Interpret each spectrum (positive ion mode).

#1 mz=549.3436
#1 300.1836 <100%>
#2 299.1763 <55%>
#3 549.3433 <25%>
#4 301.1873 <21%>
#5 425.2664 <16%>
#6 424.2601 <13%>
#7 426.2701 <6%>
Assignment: Likely formula C32H44N4O4 ([M+H]+, ion C32H45N4O4+). Likely class: Tetrapyrroles and derivatives. This scan alone may not settle the call. Eluted at 5.1 min.
Annotated peaks: 549.3433 precursor; 424.2601 C25H34N3O3+ (C7H11NO lost); 300.1836 C18H24N2O2+•; 299.1763 C18H23N2O2+

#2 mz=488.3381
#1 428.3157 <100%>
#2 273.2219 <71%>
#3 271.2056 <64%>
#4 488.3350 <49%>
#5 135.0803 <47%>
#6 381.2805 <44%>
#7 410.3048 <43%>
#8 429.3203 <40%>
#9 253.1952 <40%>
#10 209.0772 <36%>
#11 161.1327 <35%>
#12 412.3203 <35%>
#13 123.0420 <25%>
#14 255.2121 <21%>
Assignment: Composition C29H46NO5+; not identified further. Eluted at 5.1 min.
Annotated peaks: 488.3350 precursor; 410.3048 C24H42O5+•; 381.2805 C26H37O2+ (C3H9NO3 lost); 273.2219 C19H29O+; 271.2056 C19H27O+; 255.2121 C19H27+; 253.1952 C19H25+; 161.1327 C12H17+; 135.0803 C9H11O+

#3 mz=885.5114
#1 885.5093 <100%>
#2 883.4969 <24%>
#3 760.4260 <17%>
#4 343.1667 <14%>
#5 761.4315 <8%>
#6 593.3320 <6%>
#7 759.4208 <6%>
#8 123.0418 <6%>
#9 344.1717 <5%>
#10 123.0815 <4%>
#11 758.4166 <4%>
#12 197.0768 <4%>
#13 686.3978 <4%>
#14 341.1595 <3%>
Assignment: No annotation. Eluted at 5.3 min.

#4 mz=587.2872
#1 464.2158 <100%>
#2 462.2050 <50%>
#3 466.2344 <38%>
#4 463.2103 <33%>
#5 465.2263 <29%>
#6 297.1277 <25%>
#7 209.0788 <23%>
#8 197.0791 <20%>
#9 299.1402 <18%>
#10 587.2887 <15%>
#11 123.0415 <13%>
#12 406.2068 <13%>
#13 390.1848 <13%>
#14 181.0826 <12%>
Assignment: Best ion formula, uncertain: C33H39N4O6+. Eluted at 5.3 min.
Annotated peaks: 587.2887 precursor; 466.2344 C26H32N3O5+ (C7H7NO lost); 465.2263 C26H31N3O5+•; 463.2103 C26H29N3O5+•; 462.2050 C26H28N3O5+ (C7H11NO lost); 406.2068 C28H26N2O+•; 299.1402 C17H19N2O3+; 297.1277 C22H17O+; 181.0826 C5H13N2O5+
Candidates for C33H38N4O6 [M+H]+, with the chance of each: C=CC1=C(C)C(Cc2[nH]c(C=c3[nH]c(=CC4=NC(=O)C(C)C4=CC)c(C)c3CCC(=O)O)c(CCC(=O)O)c2C)NC1=O (20%); Phycourobilin, C=CC1=C(C)C(CC2=NC(=Cc3[nH]c(CC4NC(=O)C(C)=C4C=C)c(C)c3CCC(=O)O)C(CCC(=O)O)=C2C)NC1=O (4%); C=CC1=C(C)C(Cc2[nH]c(C3CC(=O)c4c3[nH]c(Cc3[nH]c(C=O)c(C)c3CCO)c4C)c(CCC(=O)O)c2C)NC1=O (4%); something else (72%)

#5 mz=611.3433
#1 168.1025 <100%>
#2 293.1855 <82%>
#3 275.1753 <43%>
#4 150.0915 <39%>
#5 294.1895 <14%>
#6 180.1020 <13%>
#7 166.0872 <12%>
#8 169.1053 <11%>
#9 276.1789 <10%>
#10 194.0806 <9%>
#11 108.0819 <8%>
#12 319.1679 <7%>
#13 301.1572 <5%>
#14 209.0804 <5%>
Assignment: Likely formula C33H46N4O7 ([M+H]+, ion C33H47N4O7+). Eluted at 5.3 min.
Annotated peaks: 180.1020 C10H14NO2+; 168.1025 C9H14NO2+; 166.0872 C9H12NO2+; 150.0915 C9H12NO+; 108.0819 C7H10N+

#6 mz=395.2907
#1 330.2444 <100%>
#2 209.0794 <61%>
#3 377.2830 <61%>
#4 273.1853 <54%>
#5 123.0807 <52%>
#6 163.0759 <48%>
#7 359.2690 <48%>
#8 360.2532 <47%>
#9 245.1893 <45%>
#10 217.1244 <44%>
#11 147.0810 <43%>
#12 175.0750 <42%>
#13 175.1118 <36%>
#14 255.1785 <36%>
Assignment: Best ion formula, uncertain: C22H39N2O4+. Eluted at 5.3 min.

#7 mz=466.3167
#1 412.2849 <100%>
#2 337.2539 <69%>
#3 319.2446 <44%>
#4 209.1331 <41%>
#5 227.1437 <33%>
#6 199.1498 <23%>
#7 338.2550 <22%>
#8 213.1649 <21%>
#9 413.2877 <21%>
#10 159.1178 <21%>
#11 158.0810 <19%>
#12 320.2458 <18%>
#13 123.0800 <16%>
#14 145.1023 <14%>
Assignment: [M+H]+ of C26H43NO6, probably glycocholic acid, CC(CCC(=O)NCC(=O)O)C1CCC2C3C(O)CC4CC(O)CCC4(C)C3CC(O)C12C. Eluted at 5.3 min.
Annotated peaks: 412.2849 C26H38NO3+ (3 H2O lost); 337.2539 C24H33O+ (C2H11NO5 lost); 227.1437 C16H19O+; 213.1649 C16H21+; 209.1331 C16H17+; 199.1498 C15H19+; 159.1178 C12H15+; 158.0810 C7H12NO3+ (*C(C)CCC(=O)NCC(=O)O); 145.1023 C11H13+
Candidates for C26H43NO6 [M+H]+, with the chance of each: glycocholic acid, CC(CCC(=O)NCC(=O)O)C1CCC2C3C(O)CC4CC(O)CCC4(C)C3CC(O)C12C (86%); something else (14%)

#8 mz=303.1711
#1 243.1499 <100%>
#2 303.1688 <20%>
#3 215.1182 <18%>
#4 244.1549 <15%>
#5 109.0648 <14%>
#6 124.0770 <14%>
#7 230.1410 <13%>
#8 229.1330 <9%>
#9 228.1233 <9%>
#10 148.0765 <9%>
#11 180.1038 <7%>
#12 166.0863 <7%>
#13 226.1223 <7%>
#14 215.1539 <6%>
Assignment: [M+H]+ of C17H22N2O3; a weak lead is CCC1=C(C)C(=O)NC1=Cc1[nH]c(C)c(CCC(=O)O)c1C or something close to it. Eluted at 5.3 min.
Annotated peaks: 303.1688 precursor; 243.1499 C15H19N2O+ (C2H4O2 lost); 215.1182 C13H15N2O+ (C4H8O2 lost); 166.0863 C9H12NO2+ (C8H11NO lost); 148.0765 C9H10NO+ (C8H13NO2 lost); 124.0770 C7H10NO+ (C10H13NO2 lost); 109.0648 C7H9O+ (C10H14N2O2 lost)
Candidates for C17H22N2O3 [M+H]+, with the chance of each: CCC1=C(C)C(=O)NC1=Cc1[nH]c(C)c(CCC(=O)O)c1C (20%); CCC1=C(CC)C(=Cc2[nH]cc(CCC(=O)O)c2C)NC1=O (4%); CCC1=C(C)C(=O)NC1=Cc1cc(C)c(CCCC(=O)O)[nH]1 (3%); something else (73%)

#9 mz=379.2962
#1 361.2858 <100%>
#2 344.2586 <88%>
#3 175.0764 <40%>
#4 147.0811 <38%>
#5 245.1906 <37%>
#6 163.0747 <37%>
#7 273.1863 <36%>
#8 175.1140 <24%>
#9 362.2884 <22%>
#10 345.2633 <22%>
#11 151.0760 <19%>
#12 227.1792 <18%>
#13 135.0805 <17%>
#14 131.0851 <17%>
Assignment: Best ion formula, uncertain: C22H39N2O3+. Eluted at 5.4 min.
Annotated peaks: 361.2858 C22H37N2O2+ (H2O lost); 344.2586 C22H34NO2+ (H2O + NH3 lost); 245.1906 C17H25O+ (C5H14N2O2 lost); 175.0764 C11H11O2+; 151.0760 C9H11O2+; 147.0811 C10H11O+; 135.0805 C9H11O+; 131.0851 C10H11+

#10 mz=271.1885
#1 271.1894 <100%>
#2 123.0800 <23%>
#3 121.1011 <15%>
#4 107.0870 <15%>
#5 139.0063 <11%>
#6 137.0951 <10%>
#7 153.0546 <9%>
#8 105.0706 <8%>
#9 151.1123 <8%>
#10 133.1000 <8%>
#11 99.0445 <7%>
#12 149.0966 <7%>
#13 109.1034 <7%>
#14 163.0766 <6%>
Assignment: Unassigned. Eluted at 5.4 min.

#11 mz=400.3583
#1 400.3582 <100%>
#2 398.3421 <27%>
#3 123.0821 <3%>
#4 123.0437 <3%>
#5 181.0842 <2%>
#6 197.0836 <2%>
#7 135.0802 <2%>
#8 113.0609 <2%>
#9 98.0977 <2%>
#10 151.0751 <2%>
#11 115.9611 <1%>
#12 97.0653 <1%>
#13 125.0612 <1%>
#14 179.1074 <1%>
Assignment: Ranked ion formulas (unconfirmed): C27H46NO+, score 0.37. Eluted at 5.5 min.

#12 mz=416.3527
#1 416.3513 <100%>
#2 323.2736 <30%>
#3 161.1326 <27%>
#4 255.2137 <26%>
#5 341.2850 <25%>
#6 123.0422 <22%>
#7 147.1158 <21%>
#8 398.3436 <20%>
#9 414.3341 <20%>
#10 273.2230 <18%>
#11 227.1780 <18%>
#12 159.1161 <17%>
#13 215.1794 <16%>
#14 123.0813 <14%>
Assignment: Precursor loses H2O to 398.3436. Low-mass fragments fit 161.1326 C12H17+. Eluted at 5.6 min.

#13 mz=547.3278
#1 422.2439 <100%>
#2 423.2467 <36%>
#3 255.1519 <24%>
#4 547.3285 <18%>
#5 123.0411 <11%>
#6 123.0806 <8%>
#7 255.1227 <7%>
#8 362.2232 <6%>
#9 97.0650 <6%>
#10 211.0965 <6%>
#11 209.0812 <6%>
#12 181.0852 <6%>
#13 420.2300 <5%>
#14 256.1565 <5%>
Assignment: Best ion formula, uncertain: C32H43N4O4+. This scan alone may not settle the call. Eluted at 5.7 min.
Annotated peaks: 547.3285 precursor; 422.2439 C25H32N3O3+ (C7H11NO lost); 420.2300 C25H30N3O3+ (C7H13NO lost); 362.2232 C23H28N3O+ (C9H15NO3 lost); 211.0965 C11H15O4+; 97.0650 C6H9O+

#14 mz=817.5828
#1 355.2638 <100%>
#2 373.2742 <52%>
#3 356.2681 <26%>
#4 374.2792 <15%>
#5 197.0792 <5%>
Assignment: Best ion formula, uncertain: C48H81O10+. This scan alone may not settle the call. Eluted at 5.7 min.
Annotated peaks: 373.2742 C24H37O3+; 355.2638 C24H35O2+

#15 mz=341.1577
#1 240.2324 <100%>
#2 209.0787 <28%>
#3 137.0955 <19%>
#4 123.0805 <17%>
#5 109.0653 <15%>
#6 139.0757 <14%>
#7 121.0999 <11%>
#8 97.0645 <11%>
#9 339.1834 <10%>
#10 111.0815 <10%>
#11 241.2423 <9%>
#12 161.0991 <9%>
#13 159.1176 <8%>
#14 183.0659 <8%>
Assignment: Best ion formula, uncertain: C15H26NaO7+. The call may need more than this one scan. Eluted at 5.8 min.

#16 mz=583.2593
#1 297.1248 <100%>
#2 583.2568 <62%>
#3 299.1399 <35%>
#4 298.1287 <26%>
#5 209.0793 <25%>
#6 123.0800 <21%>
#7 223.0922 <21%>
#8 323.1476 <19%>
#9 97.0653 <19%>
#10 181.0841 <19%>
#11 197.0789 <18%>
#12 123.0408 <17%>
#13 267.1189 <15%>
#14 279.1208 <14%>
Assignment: Low-mass fragments fit 97.0653 C6H9O+. Eluted at 5.8 min.

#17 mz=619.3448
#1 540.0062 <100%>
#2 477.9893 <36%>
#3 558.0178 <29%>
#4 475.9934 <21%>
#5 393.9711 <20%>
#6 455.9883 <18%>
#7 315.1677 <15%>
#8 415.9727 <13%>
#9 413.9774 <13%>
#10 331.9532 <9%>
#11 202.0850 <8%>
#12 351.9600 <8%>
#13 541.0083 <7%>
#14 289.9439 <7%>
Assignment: Best ion formula, uncertain: C33H48N4NaO6+. This scan alone may not settle the call. Much of the strong signal is not assigned to this ion. Eluted at 5.9 min.

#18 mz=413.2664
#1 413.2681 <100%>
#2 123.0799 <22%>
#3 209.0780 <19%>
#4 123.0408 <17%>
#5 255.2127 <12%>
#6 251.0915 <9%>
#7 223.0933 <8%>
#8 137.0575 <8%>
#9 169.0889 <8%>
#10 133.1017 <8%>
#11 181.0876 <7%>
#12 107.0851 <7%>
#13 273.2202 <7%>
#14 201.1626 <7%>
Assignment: Best ion formula, uncertain: C24H38NaO4+. Eluted at 6.2 min.

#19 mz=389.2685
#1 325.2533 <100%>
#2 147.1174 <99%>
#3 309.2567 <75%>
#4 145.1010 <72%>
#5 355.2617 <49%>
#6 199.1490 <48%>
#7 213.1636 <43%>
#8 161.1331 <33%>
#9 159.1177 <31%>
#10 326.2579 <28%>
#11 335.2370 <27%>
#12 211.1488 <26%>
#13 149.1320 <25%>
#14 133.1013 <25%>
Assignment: [M+H]+ of C24H36O4; best candidate, uncertain: 3,12-Diketocholanic acid, CC(CCC(=O)O)C1CCC2C3CCC4CC(=O)CCC4(C)C3CC(=O)C12C. Likely class: Steroids and steroid derivatives. Eluted at 6.2 min.
Annotated peaks: 335.2370 C24H31O+ (3 H2O lost); 325.2533 C23H33O+ (CH2O2 + H2O lost); 213.1636 C16H21+ (C8H16O4 lost); 211.1488 C16H19+ (C8H18O4 lost); 199.1490 C15H19+ (C9H18O4 lost); 161.1331 C12H17+; 159.1177 C12H15+; 147.1174 C11H15+; 145.1010 C11H13+; 133.1013 C10H13+
Candidates for C24H36O4 [M+H]+, with the chance of each: 3,12-Diketocholanic acid, CC(CCC(=O)O)C1CCC2C3CCC4CC(=O)CCC4(C)C3CC(=O)C12C (65%); 7,12-Dioxo-5beta-cholan-24-oic acid, CC(CCC(=O)O)C1CCC2C3C(=O)CC4CCCCC4(C)C3CC(=O)C12C (3%); something else (32%)

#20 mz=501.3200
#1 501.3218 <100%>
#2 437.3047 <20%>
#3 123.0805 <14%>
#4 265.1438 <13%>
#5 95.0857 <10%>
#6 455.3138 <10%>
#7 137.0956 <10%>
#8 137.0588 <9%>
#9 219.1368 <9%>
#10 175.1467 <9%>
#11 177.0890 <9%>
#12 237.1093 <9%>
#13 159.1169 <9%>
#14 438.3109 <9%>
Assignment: Best ion formula, uncertain: C30H45O6+. This scan alone may not settle the call. Eluted at 6.4 min.

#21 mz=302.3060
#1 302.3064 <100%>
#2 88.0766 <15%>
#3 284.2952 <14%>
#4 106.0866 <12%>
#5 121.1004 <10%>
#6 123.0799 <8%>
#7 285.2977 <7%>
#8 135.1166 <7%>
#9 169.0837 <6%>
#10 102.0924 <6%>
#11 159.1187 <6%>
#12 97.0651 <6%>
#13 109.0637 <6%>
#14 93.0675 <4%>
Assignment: Composition C18H40NO2+; not identified further. Eluted at 6.5 min.

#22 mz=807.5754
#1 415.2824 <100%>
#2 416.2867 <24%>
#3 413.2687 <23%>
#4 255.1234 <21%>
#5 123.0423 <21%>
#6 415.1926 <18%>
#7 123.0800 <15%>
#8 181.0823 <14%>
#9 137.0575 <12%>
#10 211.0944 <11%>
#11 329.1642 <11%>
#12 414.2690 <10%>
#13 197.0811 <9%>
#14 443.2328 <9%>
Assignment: Best ion formula, uncertain: C48H80NaO8+. Eluted at 6.5 min.
Annotated peaks: 415.2824 C24H40NaO4+; 211.0944 C9H16NaO4+

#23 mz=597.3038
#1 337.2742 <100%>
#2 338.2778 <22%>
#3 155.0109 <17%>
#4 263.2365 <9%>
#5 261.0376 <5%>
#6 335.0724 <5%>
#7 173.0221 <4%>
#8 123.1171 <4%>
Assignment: Tentatively the lipid LPI 18:2 (C27H49O12P, [M+H]+). Eluted at 6.6 min.
Annotated peaks: 337.2742 C21H37O3+; 261.0376 C6H14O9P+; 173.0221 C3H10O6P+; 155.0109 C3H8O5P+; 123.1171 C9H15+

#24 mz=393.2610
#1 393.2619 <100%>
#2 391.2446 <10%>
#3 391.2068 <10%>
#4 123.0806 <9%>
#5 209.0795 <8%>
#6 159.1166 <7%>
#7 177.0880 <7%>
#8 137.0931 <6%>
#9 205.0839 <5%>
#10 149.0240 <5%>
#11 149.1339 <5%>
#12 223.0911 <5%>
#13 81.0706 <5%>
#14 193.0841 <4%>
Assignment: Best ion formula, uncertain: C21H38NaO5+. The call may need more than this one scan. Eluted at 6.6 min.
Annotated peaks: 393.2619 precursor; 205.0839 C10H14NaO3+ (C11H24O2 lost); 193.0841 C9H14NaO3+; 159.1166 C12H15+; 149.1339 C11H17+; 81.0706 C6H9+

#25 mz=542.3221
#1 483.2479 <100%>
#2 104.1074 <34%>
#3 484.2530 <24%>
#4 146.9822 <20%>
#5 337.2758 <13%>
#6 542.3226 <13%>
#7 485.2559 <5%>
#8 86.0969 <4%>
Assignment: Composition C26H50NNaO7P+; not identified further. Eluted at 6.8 min.

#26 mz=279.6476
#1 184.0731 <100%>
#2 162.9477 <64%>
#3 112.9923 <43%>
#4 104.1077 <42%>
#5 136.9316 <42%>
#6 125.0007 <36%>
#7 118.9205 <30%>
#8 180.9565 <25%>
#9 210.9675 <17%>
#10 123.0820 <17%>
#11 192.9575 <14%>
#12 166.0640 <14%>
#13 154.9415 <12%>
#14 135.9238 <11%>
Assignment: No confident match or formula. Eluted at 6.8 min.

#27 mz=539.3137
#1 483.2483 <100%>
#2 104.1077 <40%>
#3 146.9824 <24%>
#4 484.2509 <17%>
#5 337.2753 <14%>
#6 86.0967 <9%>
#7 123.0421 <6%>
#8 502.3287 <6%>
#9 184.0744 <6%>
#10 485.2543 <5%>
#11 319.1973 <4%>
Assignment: Low-mass fragments fit 104.1077 C5H14NO+, 86.0967 C5H12N+. Possible markers: 104.1077 (choline). Eluted at 6.8 min.

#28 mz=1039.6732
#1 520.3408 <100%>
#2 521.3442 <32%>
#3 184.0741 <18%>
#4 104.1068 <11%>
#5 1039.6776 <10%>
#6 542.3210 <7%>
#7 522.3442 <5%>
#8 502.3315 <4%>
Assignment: Best ion formula, uncertain: C52H101N2O14P2+. Much of the strong signal is not assigned to this ion. Eluted at 6.8 min.

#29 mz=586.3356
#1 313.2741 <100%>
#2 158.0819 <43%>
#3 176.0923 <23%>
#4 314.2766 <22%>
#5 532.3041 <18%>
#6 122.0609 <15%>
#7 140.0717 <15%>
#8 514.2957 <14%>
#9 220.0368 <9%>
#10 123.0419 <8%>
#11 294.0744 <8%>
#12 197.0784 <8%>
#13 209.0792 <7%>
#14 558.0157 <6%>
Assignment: Precursor loses 3 H2O to 532.3041. Low-mass fragments fit 158.0819 C7H12NO3+, 140.0717 C7H10NO2+, 122.0609 C7H8NO+. Eluted at 6.9 min.

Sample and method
Organism listed for the study: Homo sapiens
Mass spectrometer: maXis
Study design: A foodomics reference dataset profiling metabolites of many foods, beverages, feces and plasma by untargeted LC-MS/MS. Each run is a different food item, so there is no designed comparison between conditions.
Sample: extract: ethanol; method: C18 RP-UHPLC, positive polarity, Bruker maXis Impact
Data set: CIAO C18-LC-MS/MS Positive Polarity
